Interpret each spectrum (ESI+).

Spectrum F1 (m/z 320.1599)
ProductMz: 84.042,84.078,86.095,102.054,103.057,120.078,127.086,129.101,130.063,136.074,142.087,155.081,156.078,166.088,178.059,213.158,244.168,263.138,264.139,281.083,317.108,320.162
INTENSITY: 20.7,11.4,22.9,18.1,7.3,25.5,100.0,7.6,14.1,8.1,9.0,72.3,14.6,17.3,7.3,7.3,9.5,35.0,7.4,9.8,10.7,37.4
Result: Likely formula C16H21N3O4 ([M+H]+, ion C16H22N3O4+). A better scan would help confirm this. Elutes at 2.0 min.
Possible structures for C16H21N3O4 [M+H]+ (probability): Gly-Pro-Phe, NCC(=O)N1CCCC1C(=O)NC(Cc1ccccc1)C(=O)O 0.13; NC(=O)C1CCN(C(=O)NC(Cc2ccccc2)C(=O)O)CC1 0.05; none of these 0.82

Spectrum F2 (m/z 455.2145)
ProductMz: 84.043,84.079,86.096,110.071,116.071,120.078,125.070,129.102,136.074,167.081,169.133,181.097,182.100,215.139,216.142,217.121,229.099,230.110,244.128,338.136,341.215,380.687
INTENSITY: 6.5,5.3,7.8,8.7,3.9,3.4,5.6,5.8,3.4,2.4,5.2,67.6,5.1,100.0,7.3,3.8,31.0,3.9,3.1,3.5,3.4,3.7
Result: Peaks explained: 215.139 C10H19N2O3+, 181.097 C9H13N2O2+, 129.102 C6H13N2O+, 110.071 C5H8N3+, 86.096 C5H12N+, 84.043 C4H6NO+. Likely formula C20H30N4O8 ([M+H]+, ion C20H31N4O8+). Elutes at 2.1 min.
Possible structures for C20H30N4O8 [M+H]+ (probability): CC(C)C(NC(=O)C1CCCN1C(=O)C(CCC(=O)O)NC(=O)C1CCC(=O)N1)C(=O)O (in silico) 0.21; none of these 0.79

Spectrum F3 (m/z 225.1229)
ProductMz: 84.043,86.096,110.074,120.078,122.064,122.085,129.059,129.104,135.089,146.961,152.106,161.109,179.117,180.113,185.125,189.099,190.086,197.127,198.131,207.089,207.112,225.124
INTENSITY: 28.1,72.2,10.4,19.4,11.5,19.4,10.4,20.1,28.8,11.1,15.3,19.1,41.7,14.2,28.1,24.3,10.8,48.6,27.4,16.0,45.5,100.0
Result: Neutral losses: H2O to 207.112, CO to 197.127, H2O + NH3 to 190.086, CH2O2 to 179.117. Tentative composition C11H17N2O3+. Elutes at 1.9 min.

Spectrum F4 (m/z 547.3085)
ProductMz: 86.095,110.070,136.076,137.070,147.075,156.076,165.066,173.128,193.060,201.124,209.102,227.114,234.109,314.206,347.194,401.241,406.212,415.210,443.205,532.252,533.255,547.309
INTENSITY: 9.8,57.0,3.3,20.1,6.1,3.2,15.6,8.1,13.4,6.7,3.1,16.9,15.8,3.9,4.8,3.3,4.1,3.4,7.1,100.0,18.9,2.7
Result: Likely formula C23H42N6O9 ([M+H]+, ion C23H43N6O9+). Elutes at 2.1 min.

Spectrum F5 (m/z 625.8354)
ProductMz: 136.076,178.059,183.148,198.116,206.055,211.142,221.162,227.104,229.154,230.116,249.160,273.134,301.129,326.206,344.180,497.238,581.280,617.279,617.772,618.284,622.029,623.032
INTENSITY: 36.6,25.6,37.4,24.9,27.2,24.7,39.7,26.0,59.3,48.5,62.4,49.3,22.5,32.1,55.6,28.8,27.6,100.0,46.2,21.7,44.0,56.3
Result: No confident formula. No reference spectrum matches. Elutes at 3.4 min.

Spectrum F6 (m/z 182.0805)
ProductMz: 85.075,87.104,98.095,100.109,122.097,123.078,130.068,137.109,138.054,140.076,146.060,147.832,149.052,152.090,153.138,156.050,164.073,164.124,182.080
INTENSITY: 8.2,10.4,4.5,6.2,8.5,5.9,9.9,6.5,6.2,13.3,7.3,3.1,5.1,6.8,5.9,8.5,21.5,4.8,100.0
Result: Tentative composition C9H12NO3+. A better scan would help confirm this. Elutes at 10.0 min.

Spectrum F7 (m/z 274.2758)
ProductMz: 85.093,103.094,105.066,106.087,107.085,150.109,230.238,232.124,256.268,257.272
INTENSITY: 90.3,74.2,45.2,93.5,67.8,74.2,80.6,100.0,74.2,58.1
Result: The ion is C16H36NO2+. A better scan would help confirm this. Elutes at 9.9 min.

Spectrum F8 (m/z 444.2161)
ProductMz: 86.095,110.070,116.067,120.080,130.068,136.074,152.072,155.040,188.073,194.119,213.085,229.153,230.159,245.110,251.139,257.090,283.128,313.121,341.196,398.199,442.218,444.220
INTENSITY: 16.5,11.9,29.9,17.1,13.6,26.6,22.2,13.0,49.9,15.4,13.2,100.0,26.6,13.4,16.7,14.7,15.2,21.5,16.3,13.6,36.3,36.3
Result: By mass alone: 86.095 C5H12N+. No confident formula. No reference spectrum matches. Elutes at 3.1 min.

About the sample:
Organism: Enterococcus faecium
Mass spectrometer: maXis 4G
Preparation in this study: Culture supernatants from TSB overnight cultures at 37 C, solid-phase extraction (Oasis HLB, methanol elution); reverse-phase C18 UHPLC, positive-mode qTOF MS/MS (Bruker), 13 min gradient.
This injection: material: culture supernatant; medium: tryptic soy broth; extract: solid-phase extraction, methanol eluate
Title: AMG Bloom Attack
